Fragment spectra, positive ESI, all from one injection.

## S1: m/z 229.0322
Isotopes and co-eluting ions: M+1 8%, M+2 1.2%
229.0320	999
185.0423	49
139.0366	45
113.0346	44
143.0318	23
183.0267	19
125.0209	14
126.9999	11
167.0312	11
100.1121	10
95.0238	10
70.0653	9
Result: Losses from the precursor: CO2 to 185.0423, CH2O2 to 183.0267, C3H2O3 to 143.0318. Low-mass fragments fit 113.0346 C4H5N2O2+, 95.0238 C4H3N2O+. Retention 7.8 min. CE 30.

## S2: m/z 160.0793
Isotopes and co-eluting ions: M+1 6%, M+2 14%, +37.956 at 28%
96.0808	999	C6H10N+ (CH4OS lost)
160.0793	742	C7H14NOS+ precursor
69.0701	335	C5H9+ (C2H5NOS lost)
67.0544	282	C5H7+ (C2H7NOS lost)
95.0493	254	C6H7O+ (CH7NS lost)
65.0058	201	CH5OS+ (C6H9N lost)
115.0578	160	C6H11S+ (CH3NO lost)
61.0110	129	C2H5S+ (C5H9NO lost)
79.0543	113	C6H7+ (CH7NOS lost)
142.9961	101
70.0653	72	C4H8N+ (C3H6OS lost)
55.0546	62	C4H7+ (C3H7NOS lost)
105.0448	61
114.0915	53	C6H12NO+ (CH2S lost)
53.0390	41	C4H5+ (C3H9NOS lost)
142.0864	36
143.0524	35
112.0755	30
Result: [M+H]+ of C7H13NOS; best candidate, uncertain: 6-methylsulfinylhexanenitrile, C[S+]([O-])CCCCCC#N. Estimated probability 0.50. Retention 7.8 min. CE 30.
Ranked candidates for C7H13NOS [M+H]+: 6-methylsulfinylhexanenitrile, C[S+]([O-])CCCCCC#N: 0.50; 6-(methylthio)hexanenitrile oxide, CSCCCCCC#[N+][O-]: 0.07; none of these: 0.43

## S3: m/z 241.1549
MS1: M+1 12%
241.1548	999	C12H21N2O3+ precursor
125.0429	14
196.0972	11	C10H14NO3+ (C2H7N lost)
58.0655	10	C3H8N+ (C9H13NO3 lost)
128.1072	9	C7H14NO+ (C5H7NO2 lost)
124.0395	9	C6H6NO2+ (C6H15NO lost)
84.0806	6	C5H10N+ (C7H11NO3 lost)
Result: Best ion formula, uncertain: C12H21N2O3+. Estimated probability 0.57. Retention 7.6 min. CE 30.

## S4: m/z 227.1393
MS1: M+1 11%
84.0809	999	C5H10N+ (C6H9NO3 lost)
227.1391	494	C11H19N2O3+ precursor
214.0083	12
Result: Ion C11H19N2O3+, likely [M+H]+ of C11H18N2O3; structure open. Likely class: Carboxylic acids and derivatives. A better scan would help confirm this. Estimated probability 0.92. Retention 7.7 min. CE 30.
Ranked candidates for C11H18N2O3 [M+H]+: 1-(2-pyrrolidin-1-ylacetyl)pyrrolidine-2-carboxylic acid, O=C(O)C1CCCN1C(=O)CN1CCCC1: 0.07; 1-(piperidine-2-carbonyl)pyrrolidine-2-carboxylic acid, O=C(O)C1CCCN1C(=O)C1CCCCN1: 0.04; CN1CCCC1C(=O)N1CCCC1C(=O)O (in silico): 0.03; none of these: 0.86

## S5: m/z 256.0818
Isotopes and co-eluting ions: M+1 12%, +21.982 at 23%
124.0394	999	C6H6NO2+ (*[n+]1cccc(C(=O)[O-])c1)
133.0496	78	C5H9O4+ (*C1OC(CO)C(O)C1O)
57.0338	38
115.0391	34
85.0285	31
73.0286	24
55.0182	19
256.0818	15	C11H14NO6+ precursor
97.0285	13
69.0337	12
Result: [M]+ of C11H14NO6, probably ribosylnicotinic acid, O=C([O-])c1ccc[n+](C2OC(CO)C(O)C2O)c1. Estimated probability 0.83. Retention 7.7 min. CE 30.
Ranked candidates for C11H13NO6 [M]+: ribosylnicotinic acid, O=C([O-])c1ccc[n+](C2OC(CO)C(O)C2O)c1: 0.83; none of these: 0.17

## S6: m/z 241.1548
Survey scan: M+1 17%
241.1547	999	C12H21N2O3+ precursor
196.0970	11	C10H14NO3+ (C2H7N lost)
58.0655	10	C3H8N+ (C9H13NO3 lost)
128.1070	10	C7H14NO+ (C5H7NO2 lost)
214.9327	7
125.0425	6
Result: Best ion formula, uncertain: C12H21N2O3+. Estimated probability 0.83. Retention 7.7 min. CE 30.

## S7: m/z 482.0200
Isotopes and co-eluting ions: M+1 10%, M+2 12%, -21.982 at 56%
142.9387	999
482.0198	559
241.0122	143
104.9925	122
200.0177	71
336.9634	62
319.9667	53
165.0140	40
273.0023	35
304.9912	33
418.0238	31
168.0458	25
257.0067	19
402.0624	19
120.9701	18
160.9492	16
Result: No annotation. Retention 7.7 min. CE 30.

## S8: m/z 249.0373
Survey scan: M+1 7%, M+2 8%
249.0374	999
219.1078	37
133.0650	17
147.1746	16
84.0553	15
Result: Composition C7H14KO7+; not identified further. Another ion of the same compound would help confirm this. Retention 7.7 min. CE 30.

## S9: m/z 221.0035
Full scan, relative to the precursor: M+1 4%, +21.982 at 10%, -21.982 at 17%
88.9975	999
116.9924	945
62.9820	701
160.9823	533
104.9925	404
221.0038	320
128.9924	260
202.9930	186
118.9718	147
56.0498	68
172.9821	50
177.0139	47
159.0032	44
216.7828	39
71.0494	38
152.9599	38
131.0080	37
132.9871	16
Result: Losses from the precursor: H2O to 202.9930, C2H4O2 to 160.9823. Retention 7.6 min. CE 30.

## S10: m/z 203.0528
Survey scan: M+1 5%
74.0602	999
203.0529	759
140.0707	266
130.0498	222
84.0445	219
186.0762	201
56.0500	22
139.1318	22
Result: Best ion formula, uncertain: C6H12NaO6+. Some main peaks are unassigned, so the spectrum may be mixed. Retention 7.7 min. CE 30.

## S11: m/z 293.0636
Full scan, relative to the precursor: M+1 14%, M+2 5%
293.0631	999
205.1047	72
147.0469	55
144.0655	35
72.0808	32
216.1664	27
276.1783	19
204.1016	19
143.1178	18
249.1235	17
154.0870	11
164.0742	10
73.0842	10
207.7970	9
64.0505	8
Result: Best ion formula, uncertain: C9H18KO8+. Another ion of the same compound would help confirm this. Retention 7.7 min. CE 30.

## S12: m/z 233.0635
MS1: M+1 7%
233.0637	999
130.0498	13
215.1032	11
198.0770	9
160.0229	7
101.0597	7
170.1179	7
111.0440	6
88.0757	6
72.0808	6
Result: Composition C7H14NaO7+; not identified further. Another ion of the same compound would help confirm this. Retention 7.8 min. CE 30.

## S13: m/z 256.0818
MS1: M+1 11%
124.0394	999	C6H6NO2+ (*[n+]1cccc(C(=O)[O-])c1)
133.0496	68	C5H9O4+ (*C1OC(CO)C(O)C1O)
57.0338	37
155.0817	35
115.0389	33
85.0283	30
256.0833	26	C11H14NO6+ precursor
73.0285	24
140.0342	21
55.0182	19
69.0336	13
97.0286	13
114.0551	11
Result: [M]+ of C11H14NO6, probably ribosylnicotinic acid, O=C([O-])c1ccc[n+](C2OC(CO)C(O)C2O)c1. Likely class: Organooxygen compounds. Estimated probability 0.83. Retention 7.7 min. CE 30.
Ranked candidates for C11H13NO6 [M]+: ribosylnicotinic acid, O=C([O-])c1ccc[n+](C2OC(CO)C(O)C2O)c1: 0.83; none of these: 0.17

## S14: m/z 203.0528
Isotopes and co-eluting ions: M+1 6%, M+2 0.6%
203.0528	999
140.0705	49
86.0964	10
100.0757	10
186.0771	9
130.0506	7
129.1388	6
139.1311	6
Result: No confident match or formula. Retention 7.6 min. CE 30.

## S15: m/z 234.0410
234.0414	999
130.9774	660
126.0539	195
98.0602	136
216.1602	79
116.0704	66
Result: Low-mass fragments fit 116.0704 C5H10NO2+. Candidate ion formulas, none certain: C6H13NNaO5S+ 0.15. The spectrum may be mixed. Retention 7.7 min. CE 30.

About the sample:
Source: Arabidopsis thaliana
MS platform: Thermo Q Exactive HF hybrid Orbitrap
Sample: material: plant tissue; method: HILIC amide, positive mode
Data set: Arabidopsis Nit1 knockout metabolomics
